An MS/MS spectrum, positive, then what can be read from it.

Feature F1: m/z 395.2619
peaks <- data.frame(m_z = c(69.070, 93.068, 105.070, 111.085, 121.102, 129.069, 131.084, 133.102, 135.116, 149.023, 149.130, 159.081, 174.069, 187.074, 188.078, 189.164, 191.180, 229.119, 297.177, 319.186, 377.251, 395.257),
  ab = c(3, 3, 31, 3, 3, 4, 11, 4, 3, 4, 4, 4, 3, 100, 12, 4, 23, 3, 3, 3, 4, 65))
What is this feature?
Best ion formula, uncertain: C26H35O3+. (p = 0.84). RT = 9.4 min

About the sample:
Organism or sample type: Stachybotrys
Acquired on: Xevo G2 Q-Tof
Treatment: alanine
Dataset: Stachybotrys at
Keywords: spirolactans
